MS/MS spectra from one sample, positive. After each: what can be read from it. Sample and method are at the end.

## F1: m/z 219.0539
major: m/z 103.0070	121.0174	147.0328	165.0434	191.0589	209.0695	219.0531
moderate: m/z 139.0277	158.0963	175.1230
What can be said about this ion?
Probably not a sample metabolite as such: calcium adduct ion, CaC7H15O5+. RT 7.4 min.

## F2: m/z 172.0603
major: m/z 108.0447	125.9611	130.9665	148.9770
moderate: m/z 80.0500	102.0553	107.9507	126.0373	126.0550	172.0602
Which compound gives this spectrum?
C7H10NO4+; most likely C7H9NO4 as [M+H]+. No structure assigned. Much of the strong signal is not assigned to this ion. RT 7.4 min.

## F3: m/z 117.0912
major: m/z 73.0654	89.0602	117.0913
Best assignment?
Likely 2-(2-Ethoxyethoxy)ethanol, CCOCCOCCO (C6H14O3, [M+H-H2O]+). Likely class: Organooxygen compounds. RT 7.5 min.
Chance of each structure for C6H14O3 [M+H-H2O]+: 2-(2-Ethoxyethoxy)ethanol, CCOCCOCCO, p=75%; other, p=25%
Annotated peaks: 73.0654 = C4H9O+; 89.0602 = C4H9O2+; 117.0913 = precursor

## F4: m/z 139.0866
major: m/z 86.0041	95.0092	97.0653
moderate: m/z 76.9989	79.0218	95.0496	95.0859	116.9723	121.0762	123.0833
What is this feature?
Best ion formula, uncertain: C7H11N2O+. Much of the strong signal is not assigned to this ion. RT 7.5 min.

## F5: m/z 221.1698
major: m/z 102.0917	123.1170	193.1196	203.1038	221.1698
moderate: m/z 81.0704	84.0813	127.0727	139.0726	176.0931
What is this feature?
Small ions: 102.0917 C5H12NO+. RT 7.5 min.

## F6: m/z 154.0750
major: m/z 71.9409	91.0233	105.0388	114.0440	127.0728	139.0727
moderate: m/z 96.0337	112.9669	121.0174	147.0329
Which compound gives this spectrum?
Unknown. RT 7.5 min.

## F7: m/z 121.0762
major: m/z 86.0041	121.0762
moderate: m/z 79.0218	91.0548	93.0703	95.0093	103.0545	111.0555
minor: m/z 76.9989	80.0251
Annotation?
Small ions: 93.0703 C7H9+, 91.0548 C7H7+. RT 7.5 min.

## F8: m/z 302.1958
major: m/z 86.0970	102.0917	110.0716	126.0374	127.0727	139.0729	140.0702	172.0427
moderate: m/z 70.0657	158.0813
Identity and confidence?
Best ion formula, uncertain: C15H28NO5+. This scan alone may not settle the call. Much of the strong signal is not assigned to this ion. RT 7.6 min.

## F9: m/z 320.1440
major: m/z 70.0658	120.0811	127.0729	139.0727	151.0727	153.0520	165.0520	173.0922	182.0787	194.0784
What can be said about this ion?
Small ions: 173.0922 C7H13N2O3+, 120.0811 C8H10N+, 70.0658 C4H8N+. RT 7.6 min.

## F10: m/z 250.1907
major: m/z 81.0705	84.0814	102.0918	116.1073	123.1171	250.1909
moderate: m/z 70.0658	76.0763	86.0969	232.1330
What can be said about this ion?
Ranked ion formulas (unconfirmed): C14H24N3O+ 0.33. Small ions: 123.1171 C9H15+, 116.1073 C6H14NO+, 102.0918 C5H12NO+, 86.0969 C5H12N+, 84.0814 C5H10N+, 81.0705 C6H9+, 76.0763 C3H10NO+, 70.0658 C4H8N+. RT 7.6 min.

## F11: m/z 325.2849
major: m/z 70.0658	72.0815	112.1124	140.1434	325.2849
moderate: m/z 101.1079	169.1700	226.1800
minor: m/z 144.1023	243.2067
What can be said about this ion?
C19H37N2O2+; most likely C19H36N2O2 as [M+H]+. No structure assigned. RT 7.7 min.
Annotated peaks: 70.0658 = C4H8N+; 72.0815 = C4H10N+; 101.1079 = C5H13N2+; 112.1124 = C7H14N+; 140.1434 = C9H18N+; 144.1023 = C7H14NO2+; 169.1700 = C10H21N2+; 226.1800 = C13H24NO2+; 243.2067 = C13H27N2O2+; 325.2849 = precursor

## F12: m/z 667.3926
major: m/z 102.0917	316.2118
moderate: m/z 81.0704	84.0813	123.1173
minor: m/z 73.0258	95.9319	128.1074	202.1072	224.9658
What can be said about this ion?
Small ions: 123.1173 C9H15+, 102.0917 C5H12NO+, 84.0813 C5H10N+, 81.0704 C6H9+. RT 7.7 min.

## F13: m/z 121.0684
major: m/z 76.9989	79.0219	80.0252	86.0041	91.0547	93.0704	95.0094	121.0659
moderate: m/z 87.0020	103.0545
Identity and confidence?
Best ion formula, uncertain: C5H13OS+. This spectrum alone may not be enough to confirm it. Much of the strong signal is not assigned to this ion. RT 7.7 min.

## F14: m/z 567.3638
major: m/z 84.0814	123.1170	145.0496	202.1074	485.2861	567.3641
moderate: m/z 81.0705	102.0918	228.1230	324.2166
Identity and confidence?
C30H51N2O8+; most likely C30H50N2O8 as [M+H]+. No structure assigned. RT 7.8 min.
Annotated peaks: 81.0705 = C6H9+; 84.0814 = C5H10N+; 102.0918 = C5H12NO+; 123.1170 = C9H15+; 145.0496 = C6H9O4+; 202.1074 = C9H16NO4+; 228.1230 = C11H18NO4+; 324.2166 = C18H30NO4+; 485.2861 = C24H41N2O8+; 567.3641 = precursor

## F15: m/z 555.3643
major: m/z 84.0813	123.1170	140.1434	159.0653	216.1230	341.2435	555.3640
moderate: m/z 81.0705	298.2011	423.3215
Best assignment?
C29H51N2O8+; most likely C29H50N2O8 as [M+H]+. No structure assigned. RT 7.8 min.
Annotated peaks: 81.0705 = C6H9+; 84.0813 = C5H10N+; 123.1170 = C9H15+; 140.1434 = C9H18N+; 159.0653 = C7H11O4+; 216.1230 = C10H18NO4+; 298.2011 = C16H28NO4+; 341.2435 = C18H33N2O4+; 423.3215 = C24H43N2O4+; 555.3640 = precursor

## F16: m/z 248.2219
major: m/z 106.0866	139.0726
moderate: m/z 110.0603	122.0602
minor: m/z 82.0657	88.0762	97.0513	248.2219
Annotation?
Composition C13H30NO3+; not identified further. This scan alone may not settle the call. Much of the strong signal is not assigned to this ion. RT 7.8 min.

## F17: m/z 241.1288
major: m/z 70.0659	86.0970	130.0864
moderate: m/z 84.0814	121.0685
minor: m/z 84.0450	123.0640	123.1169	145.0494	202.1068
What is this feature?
Ranked ion formulas (unconfirmed): C10H17N4O3+ 0.27. Small ions: 130.0864 C6H12NO2+, 86.0970 C5H12N+, 84.0814 C5H10N+, 70.0659 C4H8N+. RT 7.9 min.

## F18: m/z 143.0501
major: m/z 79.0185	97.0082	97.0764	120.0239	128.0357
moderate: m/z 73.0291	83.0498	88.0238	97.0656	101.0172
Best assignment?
Neutral losses: C2H6O to 97.0082. Small ions: 97.0764 C5H9N2+. RT 7.9 min.

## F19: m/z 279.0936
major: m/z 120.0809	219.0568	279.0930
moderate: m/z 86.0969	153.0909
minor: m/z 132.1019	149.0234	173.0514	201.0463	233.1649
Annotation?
Small ions: 120.0809 C8H10N+. RT 7.9 min.

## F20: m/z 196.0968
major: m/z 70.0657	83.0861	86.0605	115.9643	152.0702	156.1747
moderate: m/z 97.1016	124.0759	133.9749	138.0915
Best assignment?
Composition C10H14NO3+; not identified further. RT 7.9 min.
Annotated peaks: 70.0657 = C4H8N+; 83.0861 = C6H11+; 86.0605 = C4H8NO+; 97.1016 = C7H13+; 124.0759 = C7H10NO+; 138.0915 = C8H12NO+; 152.0702 = C8H10NO2+

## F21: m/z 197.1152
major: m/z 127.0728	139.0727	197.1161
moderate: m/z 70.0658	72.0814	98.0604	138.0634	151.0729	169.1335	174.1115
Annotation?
Best ion formula, uncertain: C7H13N6O+. RT 7.9 min.
Annotated peaks: 70.0658 = C4H8N+; 72.0814 = C4H10N+; 197.1161 = precursor

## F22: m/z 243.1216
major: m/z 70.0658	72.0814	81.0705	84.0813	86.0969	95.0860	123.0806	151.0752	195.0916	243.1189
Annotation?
Small ions: 123.0806 C8H11O+, 95.0860 C7H11+, 86.0969 C5H12N+, 84.0813 C5H10N+, 81.0705 C6H9+, 72.0814 C4H10N+, 70.0658 C4H8N+. RT 8.0 min.

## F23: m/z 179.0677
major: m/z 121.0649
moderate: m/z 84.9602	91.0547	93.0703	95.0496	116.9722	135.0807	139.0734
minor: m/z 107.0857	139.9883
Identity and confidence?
Small ions: 95.0496 C6H7O+, 93.0703 C7H9+. RT 8.0 min.

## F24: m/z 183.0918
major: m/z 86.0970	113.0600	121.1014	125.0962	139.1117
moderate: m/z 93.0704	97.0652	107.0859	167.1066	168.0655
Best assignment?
Small ions: 121.1014 C9H13+, 86.0970 C5H12N+. RT 8.0 min.

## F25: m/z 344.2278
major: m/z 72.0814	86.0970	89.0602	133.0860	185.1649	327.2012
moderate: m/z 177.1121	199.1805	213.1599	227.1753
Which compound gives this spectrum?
Composition C14H34NO8+; not identified further. Likely class: Organooxygen compounds. This scan alone may not settle the call. RT 8.0 min.
Annotated peaks: 89.0602 = C4H9O2+; 133.0860 = C6H13O3+; 177.1121 = C8H17O4+; 327.2012 = C14H31O8+

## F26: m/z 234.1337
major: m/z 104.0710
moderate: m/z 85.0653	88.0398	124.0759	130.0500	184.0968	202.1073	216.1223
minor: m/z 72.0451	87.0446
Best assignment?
[M+H]+ of C10H19NO5; best candidate, uncertain: Methyl pantothenate, COC(=O)CCNC(=O)C(O)C(C)(C)CO. Likely class: Carboxylic acids and derivatives. RT 8.1 min.
Chance of each structure for C10H19NO5 [M+H]+: Methyl pantothenate, COC(=O)CCNC(=O)C(O)C(C)(C)CO, p=64%; other, p=36%
Annotated peaks: 72.0451 = C3H6NO+; 85.0653 = C5H9O+; 87.0446 = C4H7O2+; 88.0398 = C3H6NO2+; 104.0710 = C4H10NO2+; 124.0759 = C7H10NO+; 130.0500 = C5H8NO3+; 184.0968 = C9H14NO3+; 202.1073 = C9H16NO4+

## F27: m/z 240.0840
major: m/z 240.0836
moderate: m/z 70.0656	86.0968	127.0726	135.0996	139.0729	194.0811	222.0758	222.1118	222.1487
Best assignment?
Best ion formula, uncertain: C9H15NNaO5+. Another ion of the same compound would help confirm this. RT 8.1 min.

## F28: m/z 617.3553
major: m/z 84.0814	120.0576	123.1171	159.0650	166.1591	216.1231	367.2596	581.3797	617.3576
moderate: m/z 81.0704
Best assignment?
Neutral losses: HCl to 581.3797. Small ions: 166.1591 C11H20N+, 123.1171 C9H15+, 84.0814 C5H10N+, 81.0704 C6H9+. RT 8.1 min.

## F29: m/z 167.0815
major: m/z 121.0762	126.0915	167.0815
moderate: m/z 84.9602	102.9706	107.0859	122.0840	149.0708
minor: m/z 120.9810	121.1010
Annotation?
Composition C8H11N2O2+; not identified further. This scan alone may not settle the call. Much of the strong signal is not assigned to this ion. RT 8.1 min.

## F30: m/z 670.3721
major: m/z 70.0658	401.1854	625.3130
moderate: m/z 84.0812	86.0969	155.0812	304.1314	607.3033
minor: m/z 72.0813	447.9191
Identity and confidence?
Small ions: 86.0969 C5H12N+, 84.0812 C5H10N+, 70.0658 C4H8N+. RT 8.1 min.

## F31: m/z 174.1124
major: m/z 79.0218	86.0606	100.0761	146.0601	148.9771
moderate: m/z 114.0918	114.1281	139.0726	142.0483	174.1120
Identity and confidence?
C8H16NO3+; most likely C8H15NO3 as [M+H]+. No structure assigned. This scan alone may not settle the call. RT 8.2 min.
Annotated peaks: 86.0606 = C4H8NO+; 100.0761 = C5H10NO+; 114.0918 = C6H12NO+; 174.1120 = precursor

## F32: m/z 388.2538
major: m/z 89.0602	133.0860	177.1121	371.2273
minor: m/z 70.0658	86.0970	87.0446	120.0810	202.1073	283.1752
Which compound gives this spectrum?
Likely Octaethylene glycol, OCCOCCOCCOCCOCCOCCOCCOCCO (C16H34O9, [M+NH4]+). Likely class: Organooxygen compounds. RT 8.2 min.
Chance of each structure for C16H34O9 [M+NH4]+: Octaethylene glycol, OCCOCCOCCOCCOCCOCCOCCOCCO, p=89%; other, p=11%
Annotated peaks: 87.0446 = C4H7O2+; 89.0602 = C4H9O2+; 133.0860 = C6H13O3+; 177.1121 = C8H17O4+; 283.1752 = C12H27O7+; 371.2273 = C16H35O9+

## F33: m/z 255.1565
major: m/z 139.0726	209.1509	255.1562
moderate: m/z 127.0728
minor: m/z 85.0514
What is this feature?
Neutral losses: CH2O2 to 209.1509. RT 8.2 min.

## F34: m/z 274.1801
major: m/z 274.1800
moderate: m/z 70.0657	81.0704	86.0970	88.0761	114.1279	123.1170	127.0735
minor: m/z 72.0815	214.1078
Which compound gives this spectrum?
Ranked ion formulas (unconfirmed): C17H24NO2+ 0.53. Top candidate: [M+H]+ of C17H23NO2. Assuming C17H24NO2+: assigned ions: 123.1170 C9H15+, 114.1279 C7H16N+, 88.0761 C4H10NO+, 86.0970 C5H12N+, 81.0704 C6H9+, 72.0815 C4H10N+, 70.0657 C4H8N+. RT 8.3 min.

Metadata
Source given for the study: Streptomyces
MS platform: Q Exactive
Extract: methanol
Dataset: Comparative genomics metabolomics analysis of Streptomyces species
Tags: Clavulanic acid, Streptomyces, Microbial metabolomics
Accession: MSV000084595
